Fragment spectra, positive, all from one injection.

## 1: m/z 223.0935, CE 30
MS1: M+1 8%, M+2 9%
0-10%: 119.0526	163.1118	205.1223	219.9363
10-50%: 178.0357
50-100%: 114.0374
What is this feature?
C8H19N2OS2+; most likely C8H18N2OS2 as [M+H]+. No structure assigned. Eluted at 0.5 min.
Ranked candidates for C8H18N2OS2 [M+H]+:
CN(C)C(=S)NCCCC[S+](C)[O-] (in silico) 20%
something else 80%
Peaks:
178.0357 = C6H12NOS2+ (loss of C2H7N)
119.0526 = C5H11OS+ (loss of C3H8N2S)
114.0374 = C5H8NS+ (loss of C3H11NOS)

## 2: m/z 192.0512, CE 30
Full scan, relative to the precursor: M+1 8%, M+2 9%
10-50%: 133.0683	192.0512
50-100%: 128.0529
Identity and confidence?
Likely 1-isothiocyanato-5-(methylsulfinyl)pentane, C[S+]([O-])CCCCCN=C=S (C7H13NOS2, [M+H]+). Eluted at 0.5 min.
Ranked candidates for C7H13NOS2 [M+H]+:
1-isothiocyanato-5-(methylsulfinyl)pentane, C[S+]([O-])CCCCCN=C=S 74%
something else 26%
Peaks:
192.0512 = C7H14NOS2+ (precursor)
133.0683 = C6H13OS+ (loss of CHNS)
128.0529 = C6H10NS+ (loss of CH4OS)

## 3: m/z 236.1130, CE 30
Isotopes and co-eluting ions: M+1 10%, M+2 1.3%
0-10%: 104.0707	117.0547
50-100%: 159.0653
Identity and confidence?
Likely triacetin, CC(=O)OCC(COC(C)=O)OC(C)=O (C9H14O6, [M+NH4]+). Eluted at 0.5 min.
Ranked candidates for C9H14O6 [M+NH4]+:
triacetin, CC(=O)OCC(COC(C)=O)OC(C)=O 81%
1,1-diacetyloxypropan-2-yl acetate, CC(=O)OC(C)C(OC(C)=O)OC(C)=O 4%
something else 15%
Peaks:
159.0653 = C7H11O4+ (loss of C2H7NO2)

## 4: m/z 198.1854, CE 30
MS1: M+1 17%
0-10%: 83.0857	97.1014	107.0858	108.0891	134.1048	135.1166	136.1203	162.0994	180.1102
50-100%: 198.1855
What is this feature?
Ion formula C12H24NO+; adduct and structure open. A better scan would help confirm this. Eluted at 0.5 min.

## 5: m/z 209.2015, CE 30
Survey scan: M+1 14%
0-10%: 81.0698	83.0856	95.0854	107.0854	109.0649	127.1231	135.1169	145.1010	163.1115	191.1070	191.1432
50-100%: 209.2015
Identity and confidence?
C13H25N2+; most likely C13H24N2 as [M+H]+. No structure assigned. Eluted at 0.5 min.
Peaks:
209.2015 = C13H25N2+ (precursor)
135.1169 = C10H15+ (loss of C3H10N2)
127.1231 = C7H15N2+ (loss of C6H10)
107.0854 = C8H11+ (loss of C5H14N2)
95.0854 = C7H11+ (loss of C6H14N2)
83.0856 = C6H11+ (loss of C7H14N2)
81.0698 = C6H9+ (loss of C7H16N2)

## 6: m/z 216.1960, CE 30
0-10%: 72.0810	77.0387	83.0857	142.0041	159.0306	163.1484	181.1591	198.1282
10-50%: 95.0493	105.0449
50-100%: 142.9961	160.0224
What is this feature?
Ion formula C12H26NO2+; adduct and structure open. A better scan would help confirm this. Some main peaks are unassigned, so the spectrum may be mixed. The spectrum may be mixed. Eluted at 0.5 min.

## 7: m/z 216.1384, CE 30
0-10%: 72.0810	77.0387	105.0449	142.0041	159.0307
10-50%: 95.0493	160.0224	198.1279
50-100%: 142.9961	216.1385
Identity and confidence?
Small ions: 95.0493 C6H7O+, 77.0387 C6H5+. Formula: undetermined. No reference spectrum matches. The spectrum may be mixed. Eluted at 0.5 min.

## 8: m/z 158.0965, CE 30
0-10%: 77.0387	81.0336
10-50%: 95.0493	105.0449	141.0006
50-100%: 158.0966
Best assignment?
Small ions: 77.0387 C6H5+. Formula: undetermined. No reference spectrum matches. The spectrum may be mixed. Eluted at 0.5 min.

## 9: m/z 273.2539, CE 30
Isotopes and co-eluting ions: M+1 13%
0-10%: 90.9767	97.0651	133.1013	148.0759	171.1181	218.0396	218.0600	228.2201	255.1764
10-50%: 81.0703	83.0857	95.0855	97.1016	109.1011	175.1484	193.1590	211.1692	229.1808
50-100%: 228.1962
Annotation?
Tentative composition C15H33N2O2+. Another ion of the same compound would help confirm this. Eluted at 0.5 min.
Peaks:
228.1962 = C13H26NO2+ (loss of C2H7N)
133.1013 = C10H13+ (loss of C5H20N2O2)
109.1011 = C8H13+ (loss of C7H20N2O2)
97.1016 = C7H13+ (loss of C8H20N2O2)
95.0855 = C7H11+ (loss of C8H22N2O2)
83.0857 = C6H11+ (loss of C9H22N2O2)
81.0703 = C6H9+ (loss of C9H24N2O2)

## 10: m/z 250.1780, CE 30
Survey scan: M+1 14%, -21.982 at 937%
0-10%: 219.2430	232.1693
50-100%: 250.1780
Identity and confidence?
Ion formula C13H25NNaO2+; adduct and structure open. Another ion of the same compound would help confirm this. Eluted at 0.6 min.

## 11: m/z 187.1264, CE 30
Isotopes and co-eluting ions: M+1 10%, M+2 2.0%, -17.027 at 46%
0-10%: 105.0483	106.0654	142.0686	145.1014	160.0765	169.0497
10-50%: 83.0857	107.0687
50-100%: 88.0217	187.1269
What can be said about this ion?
Likely 3-cyclohexyl-1,1-dimethylthiourea, CN(C)C(=S)NC1CCCCC1 (C9H18N2S, [M+H]+). Eluted at 0.6 min.
Ranked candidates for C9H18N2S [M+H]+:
3-cyclohexyl-1,1-dimethylthiourea, CN(C)C(=S)NC1CCCCC1 74%
something else 26%
Peaks:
187.1269 = C9H19N2S+ (precursor)
142.0686 = C7H12NS+ (loss of C2H7N)
105.0483 = C3H9N2S+ (loss of C6H10)
88.0217 = C3H6NS+ (loss of C6H13N)
83.0857 = C6H11+ (loss of C3H8N2S)

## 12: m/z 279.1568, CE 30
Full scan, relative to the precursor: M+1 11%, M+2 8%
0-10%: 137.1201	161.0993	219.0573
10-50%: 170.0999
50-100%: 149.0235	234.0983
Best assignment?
Tentative composition C14H24NaO4+. Another ion of the same compound would help confirm this. Some main peaks are unassigned, so the spectrum may be mixed. Eluted at 0.6 min.

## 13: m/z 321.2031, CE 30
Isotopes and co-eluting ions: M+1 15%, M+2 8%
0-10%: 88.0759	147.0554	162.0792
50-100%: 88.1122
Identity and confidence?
Small ions: 88.1122 C5H14N+, 88.0759 C4H10NO+. Formula candidates: C14H29N2O6+, score 0.28; C15H33N2OS2+, score 0.10. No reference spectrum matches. Eluted at 0.6 min.

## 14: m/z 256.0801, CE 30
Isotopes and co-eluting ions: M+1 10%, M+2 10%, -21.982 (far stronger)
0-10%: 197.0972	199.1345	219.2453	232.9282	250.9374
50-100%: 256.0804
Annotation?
Ion formula C10H19NNaOS2+; adduct and structure open. Another ion of the same compound would help confirm this. Eluted at 0.6 min.

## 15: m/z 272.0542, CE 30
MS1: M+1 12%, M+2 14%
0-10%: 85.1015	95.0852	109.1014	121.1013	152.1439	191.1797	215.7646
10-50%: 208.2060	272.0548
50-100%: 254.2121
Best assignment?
Ion formula C10H19KNOS2+; adduct and structure open. Another ion of the same compound would help confirm this. Some main peaks are unassigned, so the spectrum may be mixed. Eluted at 0.6 min.

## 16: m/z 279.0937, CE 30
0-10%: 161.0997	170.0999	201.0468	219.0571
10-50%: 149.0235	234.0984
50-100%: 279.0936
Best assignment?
Ion formula C18H16OP+; adduct and structure open. The spectrum may be mixed. Eluted at 0.6 min.

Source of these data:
Organism or sample type: Arabidopsis thaliana
MS platform: Thermo Q Exactive HF hybrid Orbitrap
Material: plant tissue
Method: lipidomics, CSH C18, positive mode
Dataset: Arabidopsis Nit1 knockout metabolomics
